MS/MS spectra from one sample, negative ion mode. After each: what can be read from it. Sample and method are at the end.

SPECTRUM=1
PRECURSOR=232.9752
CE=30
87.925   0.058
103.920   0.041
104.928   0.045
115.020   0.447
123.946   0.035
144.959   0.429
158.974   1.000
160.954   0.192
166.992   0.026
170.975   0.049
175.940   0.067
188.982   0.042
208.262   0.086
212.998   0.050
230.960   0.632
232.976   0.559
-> Reads as inorganic or metal-containing ion. Observed at 2.5 min.

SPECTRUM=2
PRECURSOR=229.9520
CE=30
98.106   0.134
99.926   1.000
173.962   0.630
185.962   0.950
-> Reads as inorganic or metal-containing ion. Observed at 2.6 min.

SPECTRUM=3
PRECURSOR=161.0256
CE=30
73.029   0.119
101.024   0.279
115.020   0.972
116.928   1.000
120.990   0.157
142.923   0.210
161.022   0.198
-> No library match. No formula scored well. Neutral losses: CH2O2 to 115.020. Observed at 2.4 min.

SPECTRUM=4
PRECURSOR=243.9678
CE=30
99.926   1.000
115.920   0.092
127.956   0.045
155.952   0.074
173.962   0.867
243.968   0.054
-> Reads as inorganic or metal-containing ion. Observed at 2.5 min.

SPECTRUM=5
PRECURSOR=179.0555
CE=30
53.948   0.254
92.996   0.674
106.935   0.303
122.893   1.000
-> Best ion formula, uncertain: C6H11O6-. Another ion of the same compound would help confirm this. Much of the strong signal is not assigned to this ion. Observed at 2.5 min.

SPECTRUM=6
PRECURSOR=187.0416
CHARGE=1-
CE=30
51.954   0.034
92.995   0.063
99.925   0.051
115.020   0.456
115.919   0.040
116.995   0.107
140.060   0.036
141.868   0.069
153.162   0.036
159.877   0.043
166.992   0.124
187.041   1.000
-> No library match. Ranked ion formulas (unconfirmed): C11H7O3- 0.23. Observed at 2.4 min.

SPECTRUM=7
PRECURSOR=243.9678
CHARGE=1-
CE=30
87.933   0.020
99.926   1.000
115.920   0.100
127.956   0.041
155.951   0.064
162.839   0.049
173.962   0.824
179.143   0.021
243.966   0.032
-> Reads as inorganic or metal-containing ion. Observed at 2.7 min.

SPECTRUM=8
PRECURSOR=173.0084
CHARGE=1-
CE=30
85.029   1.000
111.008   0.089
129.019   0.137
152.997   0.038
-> Likely Aconitic acid, O=C(O)C=C(CC(=O)O)C(=O)O (C6H6O6, [M-H]-). Observed at 2.7 min.
Peaks: 85.029 C4H5O2- (C2O4 lost); 111.008 C5H3O3- (CH2O3 lost); 129.019 C5H5O4- (CO2 lost)
Chance of each structure for C6H6O6 [M-H]-: Aconitic acid, O=C(O)C=C(CC(=O)O)C(=O)O: 0.73; 3,4-dihydroxyhexa-2,4-dienedioic acid, O=C(O)C=C(O)C(O)=CC(=O)O: 0.05; prop-2-ene-1,1,3-tricarboxylic acid, O=C(O)C=CC(C(=O)O)C(=O)O: 0.04; other: 0.18

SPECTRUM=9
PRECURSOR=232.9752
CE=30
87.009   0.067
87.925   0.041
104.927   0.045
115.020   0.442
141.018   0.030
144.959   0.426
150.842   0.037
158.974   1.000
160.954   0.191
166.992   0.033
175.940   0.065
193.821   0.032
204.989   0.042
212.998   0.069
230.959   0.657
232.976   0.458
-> Reads as inorganic or metal-containing ion. Observed at 2.6 min.

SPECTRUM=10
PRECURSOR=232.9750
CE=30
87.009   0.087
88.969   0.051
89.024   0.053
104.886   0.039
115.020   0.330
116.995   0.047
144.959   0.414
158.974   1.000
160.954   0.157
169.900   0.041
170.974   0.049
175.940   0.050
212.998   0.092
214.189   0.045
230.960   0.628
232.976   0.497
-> Reads as inorganic or metal-containing ion. Observed at 2.7 min.

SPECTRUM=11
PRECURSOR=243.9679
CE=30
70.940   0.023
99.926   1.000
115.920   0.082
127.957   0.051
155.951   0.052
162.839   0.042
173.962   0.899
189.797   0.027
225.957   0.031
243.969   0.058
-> Reads as inorganic or metal-containing ion. Observed at 2.8 min.

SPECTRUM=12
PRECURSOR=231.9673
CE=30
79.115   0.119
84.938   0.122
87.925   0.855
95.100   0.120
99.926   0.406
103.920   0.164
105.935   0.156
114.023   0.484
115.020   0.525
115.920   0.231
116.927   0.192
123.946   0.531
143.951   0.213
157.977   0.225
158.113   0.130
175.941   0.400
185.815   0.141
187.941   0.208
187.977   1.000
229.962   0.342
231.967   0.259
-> Reads as inorganic or metal-containing ion. The spectrum may be mixed. Observed at 2.6 min.

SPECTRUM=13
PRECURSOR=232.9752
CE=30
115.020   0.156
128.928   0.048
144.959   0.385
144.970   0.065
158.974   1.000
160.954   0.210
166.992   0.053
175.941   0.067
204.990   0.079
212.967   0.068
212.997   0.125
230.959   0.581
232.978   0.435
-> Reads as inorganic or metal-containing ion. Observed at 2.8 min.

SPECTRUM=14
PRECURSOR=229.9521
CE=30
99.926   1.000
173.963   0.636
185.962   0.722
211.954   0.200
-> Reads as inorganic or metal-containing ion. Observed at 2.7 min.

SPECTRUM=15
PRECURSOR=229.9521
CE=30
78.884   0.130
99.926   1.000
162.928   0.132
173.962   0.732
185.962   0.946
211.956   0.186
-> Reads as inorganic or metal-containing ion. Observed at 2.8 min.

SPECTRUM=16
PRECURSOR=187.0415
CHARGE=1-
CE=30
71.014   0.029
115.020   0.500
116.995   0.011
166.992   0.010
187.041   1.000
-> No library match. Ranked ion formulas (unconfirmed): C11H7O3- 0.30; C8H11O3S- 0.09. Observed at 2.8 min.

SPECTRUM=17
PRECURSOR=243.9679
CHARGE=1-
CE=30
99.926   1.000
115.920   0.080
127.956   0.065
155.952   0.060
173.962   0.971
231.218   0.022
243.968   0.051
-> Reads as inorganic or metal-containing ion. Observed at 2.5 min.

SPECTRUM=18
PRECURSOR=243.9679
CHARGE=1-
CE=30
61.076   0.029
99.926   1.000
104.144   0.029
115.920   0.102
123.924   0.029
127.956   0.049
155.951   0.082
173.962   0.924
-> Reads as inorganic or metal-containing ion. Observed at 2.8 min.

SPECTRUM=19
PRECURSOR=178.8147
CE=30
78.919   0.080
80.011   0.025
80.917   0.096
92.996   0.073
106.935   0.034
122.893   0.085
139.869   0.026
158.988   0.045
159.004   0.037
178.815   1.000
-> Reads as inorganic or metal-containing ion. The spectrum may be mixed. Observed at 2.7 min.

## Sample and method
Mass spectrometer: Thermo Q Exactive HF hybrid Orbitrap
Sample: run type: pooled QC; chromatography: HILIC; XBridge BEH Amide (100 x 2.1mm,2.5um); material: HEK cells
Data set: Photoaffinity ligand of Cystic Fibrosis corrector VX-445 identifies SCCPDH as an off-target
